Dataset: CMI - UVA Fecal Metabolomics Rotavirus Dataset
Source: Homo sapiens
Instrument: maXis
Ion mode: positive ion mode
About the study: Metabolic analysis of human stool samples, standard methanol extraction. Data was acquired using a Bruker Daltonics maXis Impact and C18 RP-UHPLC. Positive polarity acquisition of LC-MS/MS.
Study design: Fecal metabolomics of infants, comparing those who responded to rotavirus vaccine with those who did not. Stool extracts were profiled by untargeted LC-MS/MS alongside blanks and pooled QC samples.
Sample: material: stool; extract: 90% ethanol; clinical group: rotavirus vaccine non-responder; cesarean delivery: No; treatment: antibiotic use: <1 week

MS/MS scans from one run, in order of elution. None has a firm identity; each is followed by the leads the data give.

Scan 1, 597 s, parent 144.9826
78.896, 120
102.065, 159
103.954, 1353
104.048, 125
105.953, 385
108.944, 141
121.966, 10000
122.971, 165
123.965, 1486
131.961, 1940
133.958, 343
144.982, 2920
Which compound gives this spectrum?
Likely inorganic or metal-containing ion. A better scan would help confirm this. Confidence 0.77.

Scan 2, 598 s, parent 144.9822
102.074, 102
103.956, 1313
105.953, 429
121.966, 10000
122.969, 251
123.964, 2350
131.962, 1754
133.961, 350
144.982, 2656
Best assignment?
Likely inorganic or metal-containing ion. Confidence 0.80.

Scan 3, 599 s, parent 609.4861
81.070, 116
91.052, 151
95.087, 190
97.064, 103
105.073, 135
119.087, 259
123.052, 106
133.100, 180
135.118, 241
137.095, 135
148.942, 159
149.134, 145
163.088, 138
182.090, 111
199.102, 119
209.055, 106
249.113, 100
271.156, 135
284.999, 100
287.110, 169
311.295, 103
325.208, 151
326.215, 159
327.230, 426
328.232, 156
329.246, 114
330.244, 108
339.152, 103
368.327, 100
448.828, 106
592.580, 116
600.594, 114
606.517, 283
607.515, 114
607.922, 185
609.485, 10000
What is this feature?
Ion formula probably C38H66NaO4+.

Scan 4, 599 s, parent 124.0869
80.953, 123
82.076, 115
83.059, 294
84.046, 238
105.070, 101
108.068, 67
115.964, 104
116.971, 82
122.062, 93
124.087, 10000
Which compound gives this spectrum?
Ion formula C6H10N3+; adduct and structure open. A better scan would help confirm this.

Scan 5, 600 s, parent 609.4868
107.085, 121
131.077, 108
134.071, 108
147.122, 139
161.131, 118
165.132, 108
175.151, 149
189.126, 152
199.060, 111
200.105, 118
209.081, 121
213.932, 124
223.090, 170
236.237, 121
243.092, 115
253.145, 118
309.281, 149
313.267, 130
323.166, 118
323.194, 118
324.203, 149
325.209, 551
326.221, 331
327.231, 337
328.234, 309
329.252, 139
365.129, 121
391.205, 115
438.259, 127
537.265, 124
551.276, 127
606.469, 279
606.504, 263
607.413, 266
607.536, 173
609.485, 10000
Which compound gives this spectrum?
Ion formula C38H66NaO4+; adduct and structure open. Another ion of the same compound would help confirm this.

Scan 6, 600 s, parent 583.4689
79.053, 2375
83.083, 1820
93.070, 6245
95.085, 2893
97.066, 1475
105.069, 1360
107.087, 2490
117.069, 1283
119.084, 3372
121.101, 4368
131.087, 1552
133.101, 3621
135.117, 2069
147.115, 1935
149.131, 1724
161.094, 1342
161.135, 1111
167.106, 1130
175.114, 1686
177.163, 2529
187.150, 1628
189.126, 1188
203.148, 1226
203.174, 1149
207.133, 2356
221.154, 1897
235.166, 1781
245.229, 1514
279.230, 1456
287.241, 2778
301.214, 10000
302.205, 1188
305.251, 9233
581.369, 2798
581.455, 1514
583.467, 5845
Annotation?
Fragments with one fitting formula: 135.117 C10H15+, 121.101 C9H13+, 95.085 C7H11+, 93.070 C7H9+. Formula: undetermined. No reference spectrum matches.

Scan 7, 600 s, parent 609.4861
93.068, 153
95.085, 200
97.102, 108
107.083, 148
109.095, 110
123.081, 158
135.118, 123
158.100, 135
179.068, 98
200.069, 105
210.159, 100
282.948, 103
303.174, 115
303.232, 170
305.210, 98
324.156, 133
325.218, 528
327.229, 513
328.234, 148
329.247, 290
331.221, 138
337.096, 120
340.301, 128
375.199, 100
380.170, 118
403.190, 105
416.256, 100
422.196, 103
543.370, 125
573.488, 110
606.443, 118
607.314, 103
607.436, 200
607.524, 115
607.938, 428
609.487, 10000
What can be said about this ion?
Ion formula probably C38H66NaO4+. Another ion of the same compound would help confirm this.

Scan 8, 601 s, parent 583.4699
79.052, 794
81.068, 1185
83.051, 676
91.056, 1256
93.071, 1375
95.084, 1114
97.064, 687 <C6H9O+>
97.103, 1125
105.070, 545 <C8H9+>
107.085, 1624 <C8H11+>
109.101, 711 <C8H13+>
121.102, 3069 <C9H13+>
131.083, 912
135.116, 900
143.086, 711 <C11H11+>
149.097, 557 <C10H13O+>
149.112, 545
159.119, 616
164.919, 652
179.180, 557 <C13H23+>
193.120, 1304 <C10H18NaO2+>
207.137, 1553
221.157, 1682
243.210, 545 <C18H27+>
245.233, 770
301.215, 10000 <C18H30NaO2+>
302.088, 676
302.223, 1707
303.221, 1292
305.250, 3069
306.249, 995
325.169, 557
325.203, 545
581.295, 1481
581.357, 1635
583.477, 3933 <C36H64NaO4+ (precursor)>
Annotation?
Ion formula probably C36H64NaO4+. Confidence 0.59.

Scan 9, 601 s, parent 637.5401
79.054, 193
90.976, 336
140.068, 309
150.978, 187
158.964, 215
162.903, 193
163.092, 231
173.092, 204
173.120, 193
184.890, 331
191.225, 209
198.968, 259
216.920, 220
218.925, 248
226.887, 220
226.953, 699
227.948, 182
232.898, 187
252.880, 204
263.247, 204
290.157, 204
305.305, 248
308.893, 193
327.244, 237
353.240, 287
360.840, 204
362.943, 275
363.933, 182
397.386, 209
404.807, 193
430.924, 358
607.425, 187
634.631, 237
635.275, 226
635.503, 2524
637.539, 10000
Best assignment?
Likely inorganic or metal-containing ion. Confidence 0.65.

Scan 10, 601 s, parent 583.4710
93.071, 798 <C7H9+>
95.084, 747
99.120, 577
105.024, 645
105.070, 1290 <C8H9+>
106.945, 577
107.085, 1511 <C8H11+>
111.092, 611
122.938, 577
131.083, 560
133.103, 696
134.851, 645
163.116, 645
171.119, 866
184.892, 1036
189.167, 611
191.176, 713
193.119, 577
216.924, 815
221.155, 747
240.979, 781
252.880, 713
283.290, 662
301.216, 10000
302.216, 2632
305.247, 4023
306.247, 1036
310.861, 577
320.857, 1256
358.251, 764
383.146, 594
505.266, 730
581.362, 1732
581.458, 679
581.530, 1511
583.474, 3599 <C36H64NaO4+ (precursor)>
Annotation?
Ion formula probably C36H64NaO4+. Confidence 0.57.
